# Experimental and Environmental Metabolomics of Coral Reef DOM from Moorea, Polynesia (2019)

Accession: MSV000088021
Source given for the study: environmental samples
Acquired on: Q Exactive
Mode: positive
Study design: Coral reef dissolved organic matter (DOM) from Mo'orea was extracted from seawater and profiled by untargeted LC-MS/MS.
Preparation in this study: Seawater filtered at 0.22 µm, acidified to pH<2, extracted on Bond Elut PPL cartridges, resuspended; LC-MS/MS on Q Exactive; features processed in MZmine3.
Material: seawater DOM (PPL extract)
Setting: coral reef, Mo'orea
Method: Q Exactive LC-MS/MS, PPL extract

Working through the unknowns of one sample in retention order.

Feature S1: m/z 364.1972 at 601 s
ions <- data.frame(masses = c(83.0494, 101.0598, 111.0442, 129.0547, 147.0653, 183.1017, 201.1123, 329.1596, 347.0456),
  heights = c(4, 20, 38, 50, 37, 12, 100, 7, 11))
[M+NH4]+ of C16H26O8; a weak lead is 6-[4-(5-carboxypentanoyloxy)butoxy]-6-oxohexanoic acid, O=C(O)CCCCC(=O)OCCCCOC(=O)CCCCC(=O)O or something close to it. Likely class: Carboxylic acids and derivatives.
Candidates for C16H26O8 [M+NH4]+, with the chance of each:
  6-[4-(5-carboxypentanoyloxy)butoxy]-6-oxohexanoic acid, O=C(O)CCCCC(=O)OCCCCOC(=O)CCCCC(=O)O: 0.41
  6-[3-(5-carboxypentanoyloxy)butoxy]-6-oxohexanoic acid, CC(CCOC(=O)CCCCC(=O)O)OC(=O)CCCCC(=O)O: 0.15
  none of these: 0.44
Annotated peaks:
  m/z 101.0598 C5H9O2+
  m/z 111.0442 C6H7O2+
  m/z 129.0547 C6H9O3+
  m/z 147.0653 C6H11O4+
  m/z 183.1017 C10H15O3+
  m/z 201.1123 C10H17O4+
  m/z 329.1596 C16H25O7+ (H2O + NH3 lost)

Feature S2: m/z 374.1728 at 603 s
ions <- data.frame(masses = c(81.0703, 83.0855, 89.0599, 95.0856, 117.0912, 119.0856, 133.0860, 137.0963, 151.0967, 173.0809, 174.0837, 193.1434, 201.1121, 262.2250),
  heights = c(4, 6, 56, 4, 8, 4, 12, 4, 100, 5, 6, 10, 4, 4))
Small ions: 173.0809 C8H13O4+, 151.0967 C6H15O4+, 133.0860 C6H13O3+, 117.0912 C6H13O2+, 89.0599 C4H9O2+, 83.0855 C6H11+. Tentative formulas, best first: C17H29NO6P+ (score 0.09, explains 83%).

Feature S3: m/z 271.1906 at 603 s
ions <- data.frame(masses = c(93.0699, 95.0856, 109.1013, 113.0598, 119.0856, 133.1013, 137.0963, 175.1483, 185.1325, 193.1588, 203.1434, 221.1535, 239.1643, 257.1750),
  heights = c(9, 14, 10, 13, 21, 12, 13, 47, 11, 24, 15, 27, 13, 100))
Tentatively the lipid FA 14:2;O2 methyl ester (C15H26O4, [M+H]+).
Annotated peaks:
  m/z 93.0699 C7H9+
  m/z 95.0856 C7H11+
  m/z 109.1013 C8H13+
  m/z 113.0598 C6H9O2+
  m/z 119.0856 C9H11+
  m/z 133.1013 C10H13+
  m/z 137.0963 C9H13O+
  m/z 175.1483 C13H19+ (C2H8O4 lost)
  m/z 185.1325 C14H17+ (CH10O4 lost)
  m/z 193.1588 C13H21O+ (C2H6O3 lost)
  m/z 203.1434 C14H19O+ (CH8O3 lost)
  m/z 221.1535 C14H21O2+ (CH6O2 lost)
  m/z 239.1643 C14H23O3+ (CH4O lost)
  m/z 257.1750 C14H25O4+ (CH2 lost)

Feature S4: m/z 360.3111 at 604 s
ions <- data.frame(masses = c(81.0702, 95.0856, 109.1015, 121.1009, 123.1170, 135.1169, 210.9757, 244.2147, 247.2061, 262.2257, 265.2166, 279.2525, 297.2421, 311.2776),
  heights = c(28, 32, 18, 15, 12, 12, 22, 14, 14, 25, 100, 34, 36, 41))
Ion C20H42NO4+, likely [M+NH4]+ of C20H38O4; structure open.
Annotated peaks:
  m/z 81.0702 C6H9+
  m/z 95.0856 C7H11+
  m/z 109.1015 C8H13+
  m/z 121.1009 C9H13+
  m/z 123.1170 C9H15+
  m/z 135.1169 C10H15+
  m/z 247.2061 C17H27O+
  m/z 265.2166 C17H29O2+ (C3H13NO2 lost)
  m/z 297.2421 C18H33O3+ (C2H9NO lost)

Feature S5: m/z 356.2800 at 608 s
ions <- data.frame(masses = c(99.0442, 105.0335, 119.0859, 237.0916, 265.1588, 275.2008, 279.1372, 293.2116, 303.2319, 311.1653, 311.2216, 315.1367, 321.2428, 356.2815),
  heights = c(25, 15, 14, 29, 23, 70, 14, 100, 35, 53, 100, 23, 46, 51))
Ion C20H38NO4+, likely [M+NH4]+ of C20H34O4; structure open.
Annotated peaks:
  m/z 99.0442 C5H7O2+
  m/z 105.0335 C7H5O+
  m/z 119.0859 C9H11+
  m/z 275.2008 C18H27O2+ (C2H11NO2 lost)
  m/z 293.2116 C18H29O3+ (C2H9NO lost)
  m/z 303.2319 C20H31O2+ (2 H2O + NH3 lost)
  m/z 311.2216 C18H31O4+ (C2H7N lost)
  m/z 321.2428 C20H33O3+ (H2O + NH3 lost)
  m/z 356.2815 C20H38NO4+ precursor

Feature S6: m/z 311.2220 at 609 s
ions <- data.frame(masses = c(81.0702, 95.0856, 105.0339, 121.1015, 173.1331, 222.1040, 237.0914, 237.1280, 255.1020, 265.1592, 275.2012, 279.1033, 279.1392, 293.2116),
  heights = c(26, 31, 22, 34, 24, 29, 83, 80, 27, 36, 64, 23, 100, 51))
Composition C18H31O4+; not identified further.

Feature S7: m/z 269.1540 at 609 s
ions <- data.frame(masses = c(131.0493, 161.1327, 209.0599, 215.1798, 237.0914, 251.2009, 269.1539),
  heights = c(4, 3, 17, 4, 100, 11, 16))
Composition C18H21O2+; not identified further. A better scan would help confirm this. Much of the strong signal is not assigned to this ion.

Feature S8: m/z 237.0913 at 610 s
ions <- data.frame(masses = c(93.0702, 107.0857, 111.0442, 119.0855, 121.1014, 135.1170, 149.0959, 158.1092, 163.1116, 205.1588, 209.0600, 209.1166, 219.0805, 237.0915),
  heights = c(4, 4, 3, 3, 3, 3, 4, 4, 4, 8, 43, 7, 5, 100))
Ion C16H13O2+, likely [M+H]+ of C16H12O2; structure open.
Candidates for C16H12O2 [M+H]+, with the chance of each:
  2-Ethylanthraquinone, CCc1ccc2c(c1)C(=O)c1ccccc1C2=O: 0.09
  1-prop-2-enylxanthen-9-one, C=CCc1cccc2oc3ccccc3c(=O)c12: 0.05
  none of these: 0.86
Annotated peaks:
  m/z 111.0442 C6H7O2+
  m/z 209.0600 C14H9O2+ (C2H4 lost)
  m/z 219.0805 C16H11O+ (H2O lost)
  m/z 237.0915 C16H13O2+ precursor

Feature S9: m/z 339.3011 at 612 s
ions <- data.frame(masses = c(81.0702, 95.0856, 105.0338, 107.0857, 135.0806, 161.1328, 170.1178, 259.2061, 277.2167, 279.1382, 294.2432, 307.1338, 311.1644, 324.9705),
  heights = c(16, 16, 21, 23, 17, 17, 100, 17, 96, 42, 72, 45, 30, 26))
Tentative composition C20H39N2O2+. Another ion of the same compound would help confirm this.
Annotated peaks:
  m/z 81.0702 C6H9+
  m/z 95.0856 C7H11+
  m/z 105.0338 C7H5O+
  m/z 107.0857 C8H11+
  m/z 135.0806 C9H11O+
  m/z 161.1328 C12H17+
  m/z 170.1178 C9H16NO2+
  m/z 294.2432 C18H32NO2+ (C2H7N lost)

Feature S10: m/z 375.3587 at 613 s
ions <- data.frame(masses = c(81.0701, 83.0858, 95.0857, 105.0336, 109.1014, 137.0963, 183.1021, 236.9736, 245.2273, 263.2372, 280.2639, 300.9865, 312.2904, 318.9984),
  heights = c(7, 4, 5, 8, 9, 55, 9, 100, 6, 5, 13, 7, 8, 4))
Small ions: 137.0963 C9H13O+, 109.1014 C8H13+, 95.0857 C7H11+, 81.0701 C6H9+.

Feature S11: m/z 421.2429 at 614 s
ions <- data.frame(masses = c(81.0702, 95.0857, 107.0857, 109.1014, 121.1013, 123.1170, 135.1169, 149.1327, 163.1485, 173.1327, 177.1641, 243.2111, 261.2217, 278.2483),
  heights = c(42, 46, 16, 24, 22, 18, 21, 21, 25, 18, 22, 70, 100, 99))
Small ions: 173.1327 C13H17+, 163.1485 C12H19+, 149.1327 C11H17+, 135.1169 C10H15+, 123.1170 C9H15+, 121.1013 C9H13+, 109.1014 C8H13+, 107.0857 C8H11+, 95.0857 C7H11+, 81.0702 C6H9+.

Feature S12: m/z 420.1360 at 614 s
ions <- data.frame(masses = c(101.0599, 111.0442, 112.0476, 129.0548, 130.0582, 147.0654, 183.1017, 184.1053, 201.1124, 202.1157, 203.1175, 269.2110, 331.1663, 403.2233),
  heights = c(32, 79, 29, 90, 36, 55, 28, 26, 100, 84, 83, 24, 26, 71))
Small ions: 147.0654 C6H11O4+, 129.0548 C6H9O3+, 111.0442 C6H7O2+, 101.0599 C5H9O2+.

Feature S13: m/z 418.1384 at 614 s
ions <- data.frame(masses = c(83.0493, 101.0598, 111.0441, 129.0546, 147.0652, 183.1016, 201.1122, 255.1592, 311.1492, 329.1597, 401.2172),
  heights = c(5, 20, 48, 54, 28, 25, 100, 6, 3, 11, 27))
Small ions: 147.0652 C6H11O4+, 129.0546 C6H9O3+, 111.0441 C6H7O2+, 101.0598 C5H9O2+.

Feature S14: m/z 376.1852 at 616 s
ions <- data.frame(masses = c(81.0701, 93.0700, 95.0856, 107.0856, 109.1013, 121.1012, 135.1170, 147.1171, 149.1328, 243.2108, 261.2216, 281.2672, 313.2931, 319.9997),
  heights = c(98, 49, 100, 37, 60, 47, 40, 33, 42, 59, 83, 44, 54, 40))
Small ions: 149.1328 C11H17+, 147.1171 C11H15+, 135.1170 C10H15+, 121.1012 C9H13+, 109.1013 C8H13+, 107.0856 C8H11+, 95.0856 C7H11+, 93.0700 C7H9+, 81.0701 C6H9+.

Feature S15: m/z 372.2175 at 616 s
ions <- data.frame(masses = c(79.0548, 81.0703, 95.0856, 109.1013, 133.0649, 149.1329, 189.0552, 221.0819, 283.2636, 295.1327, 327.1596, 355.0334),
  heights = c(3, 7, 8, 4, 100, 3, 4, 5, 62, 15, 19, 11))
Tentative composition C22H30NO4+.
Annotated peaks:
  m/z 81.0703 C6H9+
  m/z 95.0856 C7H11+
  m/z 109.1013 C8H13+
  m/z 133.0649 C9H9O+
  m/z 221.0819 C12H13O4+
  m/z 295.1327 C19H19O3+ (C3H11NO lost)
  m/z 327.1596 C20H23O4+ (C2H7N lost)

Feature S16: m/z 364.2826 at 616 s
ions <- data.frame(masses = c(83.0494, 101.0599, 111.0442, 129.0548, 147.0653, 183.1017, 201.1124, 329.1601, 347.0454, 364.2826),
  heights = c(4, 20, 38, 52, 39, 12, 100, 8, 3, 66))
Small ions: 147.0653 C6H11O4+, 129.0548 C6H9O3+, 111.0442 C6H7O2+, 101.0599 C5H9O2+.

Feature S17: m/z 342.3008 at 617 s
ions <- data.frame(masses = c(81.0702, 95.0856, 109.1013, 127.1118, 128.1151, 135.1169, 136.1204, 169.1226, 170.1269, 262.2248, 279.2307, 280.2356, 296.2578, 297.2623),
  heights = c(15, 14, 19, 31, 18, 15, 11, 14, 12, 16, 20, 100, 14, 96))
Tentative composition C20H40NO3+. Another ion of the same compound would help confirm this. Much of the strong signal is not assigned to this ion.

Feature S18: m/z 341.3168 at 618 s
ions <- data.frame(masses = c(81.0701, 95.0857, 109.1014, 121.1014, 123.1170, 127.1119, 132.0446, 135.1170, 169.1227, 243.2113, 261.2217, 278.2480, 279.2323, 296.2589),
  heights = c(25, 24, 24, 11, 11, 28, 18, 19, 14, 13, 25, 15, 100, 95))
Tentative composition C20H41N2O2+. Another ion of the same compound would help confirm this.
Annotated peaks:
  m/z 81.0701 C6H9+
  m/z 95.0857 C7H11+
  m/z 109.1014 C8H13+
  m/z 121.1014 C9H13+
  m/z 123.1170 C9H15+
  m/z 127.1119 C8H15O+
  m/z 135.1170 C10H15+
  m/z 169.1227 C10H17O2+
  m/z 278.2480 C18H32NO+ (C2H9NO lost)
  m/z 296.2589 C18H34NO2+ (C2H7N lost)

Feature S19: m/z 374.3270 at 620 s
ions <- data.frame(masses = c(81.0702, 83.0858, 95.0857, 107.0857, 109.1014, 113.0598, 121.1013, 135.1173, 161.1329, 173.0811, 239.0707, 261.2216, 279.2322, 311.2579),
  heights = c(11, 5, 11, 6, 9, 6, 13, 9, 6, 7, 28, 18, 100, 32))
Ion C21H44NO4+, likely [M+NH4]+ of C21H40O4; structure open.
Annotated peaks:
  m/z 81.0702 C6H9+
  m/z 83.0858 C6H11+
  m/z 95.0857 C7H11+
  m/z 107.0857 C8H11+
  m/z 109.1014 C8H13+
  m/z 113.0598 C6H9O2+
  m/z 121.1013 C9H13+
  m/z 135.1173 C10H15+
  m/z 161.1329 C12H17+
  m/z 173.0811 C8H13O4+
  m/z 261.2216 C18H29O+
  m/z 279.2322 C18H31O2+ (C3H13NO2 lost)
  m/z 311.2579 C19H35O3+ (C2H9NO lost)

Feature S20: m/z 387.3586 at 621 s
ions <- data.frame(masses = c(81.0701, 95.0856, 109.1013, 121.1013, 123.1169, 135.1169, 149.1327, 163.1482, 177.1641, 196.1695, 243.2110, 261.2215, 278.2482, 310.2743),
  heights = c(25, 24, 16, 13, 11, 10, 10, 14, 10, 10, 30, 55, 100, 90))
Small ions: 163.1482 C12H19+, 149.1327 C11H17+, 135.1169 C10H15+, 123.1169 C9H15+, 121.1013 C9H13+, 109.1013 C8H13+, 95.0856 C7H11+, 81.0701 C6H9+. Tentative formulas, best first: C22H47N2O3+ (score 0.21, explains 73%).

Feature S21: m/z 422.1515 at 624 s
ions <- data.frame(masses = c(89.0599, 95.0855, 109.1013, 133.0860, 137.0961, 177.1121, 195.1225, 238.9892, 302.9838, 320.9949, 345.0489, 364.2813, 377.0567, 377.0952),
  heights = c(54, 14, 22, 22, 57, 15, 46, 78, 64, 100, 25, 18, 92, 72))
Small ions: 137.0961 C9H13O+, 133.0860 C6H13O3+, 109.1013 C8H13+, 95.0855 C7H11+, 89.0599 C4H9O2+.

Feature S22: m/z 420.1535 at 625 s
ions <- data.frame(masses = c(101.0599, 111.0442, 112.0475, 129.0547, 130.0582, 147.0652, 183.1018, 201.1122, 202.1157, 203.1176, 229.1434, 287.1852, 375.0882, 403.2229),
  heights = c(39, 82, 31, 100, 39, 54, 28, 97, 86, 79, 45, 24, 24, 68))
Small ions: 147.0652 C6H11O4+, 129.0547 C6H9O3+, 111.0442 C6H7O2+, 101.0599 C5H9O2+.

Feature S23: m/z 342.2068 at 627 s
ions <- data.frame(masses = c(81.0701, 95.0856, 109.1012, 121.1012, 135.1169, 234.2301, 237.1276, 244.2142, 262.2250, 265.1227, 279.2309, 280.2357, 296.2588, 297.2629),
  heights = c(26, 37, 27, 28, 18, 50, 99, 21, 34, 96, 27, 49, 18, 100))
Tentative composition C21H28NO3+. A better scan would help confirm this.
Annotated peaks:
  m/z 81.0701 C6H9+
  m/z 95.0856 C7H11+
  m/z 109.1012 C8H13+
  m/z 121.1012 C9H13+
  m/z 135.1169 C10H15+
  m/z 237.1276 C17H17O+
  m/z 265.1227 C18H17O2+ (C3H11NO lost)

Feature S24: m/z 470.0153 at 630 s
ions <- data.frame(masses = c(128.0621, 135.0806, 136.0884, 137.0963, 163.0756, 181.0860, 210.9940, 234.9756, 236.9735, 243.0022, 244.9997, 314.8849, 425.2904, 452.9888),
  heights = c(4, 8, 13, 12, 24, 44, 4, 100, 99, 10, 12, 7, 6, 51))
Neutral losses: NH3 to 452.9888. Small ions: 137.0963 C9H13O+, 135.0806 C9H11O+. Tentative formulas, best first: C18H14Cl2N3O8+ (score 0.45, explains 89%); C23H18BrClNO3+ (score 0.10, explains 90%).

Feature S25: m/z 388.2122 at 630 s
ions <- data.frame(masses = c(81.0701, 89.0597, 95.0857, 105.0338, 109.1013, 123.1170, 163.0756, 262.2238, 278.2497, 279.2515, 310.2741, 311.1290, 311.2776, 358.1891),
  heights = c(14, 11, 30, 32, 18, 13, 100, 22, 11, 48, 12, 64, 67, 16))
Ion C22H30NO5+, likely [M+NH4]+ of C22H26O5; structure open. A better scan would help confirm this.
Annotated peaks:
  m/z 81.0701 C6H9+
  m/z 95.0857 C7H11+
  m/z 105.0338 C7H5O+
  m/z 109.1013 C8H13+
  m/z 123.1170 C9H15+
  m/z 163.0756 C10H11O2+
  m/z 311.1290 C19H19O4+ (C3H11NO lost)

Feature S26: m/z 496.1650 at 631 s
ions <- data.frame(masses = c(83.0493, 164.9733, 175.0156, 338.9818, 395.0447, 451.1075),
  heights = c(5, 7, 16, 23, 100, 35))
Neutral losses: C2H7N to 451.1075. Small ions: 83.0493 C5H7O+. Tentative formulas, best first: C23H32NO7P2+ (score 0.31, explains 98%).

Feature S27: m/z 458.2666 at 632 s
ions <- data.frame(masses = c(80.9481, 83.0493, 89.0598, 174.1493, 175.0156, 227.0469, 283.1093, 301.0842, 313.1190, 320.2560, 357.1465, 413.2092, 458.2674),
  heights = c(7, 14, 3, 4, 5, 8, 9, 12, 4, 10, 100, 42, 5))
Neutral losses: C2H7N to 413.2092. Tentative formulas, best first: C23H41NO6P+ (score 0.62, explains 84%). Top candidate: [M+H]+ of C23H40NO6P. If C23H41NO6P+: peaks explained: 413.2092 C21H34O6P+, 357.1465 C17H26O6P+, 301.0842 C13H18O6P+, 283.1093 C14H20O4P+, 227.0469 C10H12O4P+, 175.0156 C6H8O4P+, 83.0493 C5H7O+.

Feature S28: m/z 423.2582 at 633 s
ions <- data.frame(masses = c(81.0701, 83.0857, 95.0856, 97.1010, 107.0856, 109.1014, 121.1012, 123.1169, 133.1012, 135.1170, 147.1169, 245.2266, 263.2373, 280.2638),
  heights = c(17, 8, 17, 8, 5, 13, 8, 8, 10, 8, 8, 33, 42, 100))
Small ions: 147.1169 C11H15+, 135.1170 C10H15+, 133.1012 C10H13+, 123.1169 C9H15+, 121.1012 C9H13+, 109.1014 C8H13+, 107.0856 C8H11+, 97.1010 C7H13+, 95.0856 C7H11+, 83.0857 C6H11+, 81.0701 C6H9+.

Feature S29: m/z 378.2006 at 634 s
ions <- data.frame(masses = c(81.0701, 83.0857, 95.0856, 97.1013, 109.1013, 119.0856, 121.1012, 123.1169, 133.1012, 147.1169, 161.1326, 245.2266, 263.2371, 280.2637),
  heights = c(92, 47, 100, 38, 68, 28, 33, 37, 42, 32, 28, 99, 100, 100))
Small ions: 161.1326 C12H17+, 147.1169 C11H15+, 133.1012 C10H13+, 123.1169 C9H15+, 121.1012 C9H13+, 119.0856 C9H11+, 109.1013 C8H13+, 97.1013 C7H13+, 95.0856 C7H11+, 83.0857 C6H11+, 81.0701 C6H9+.
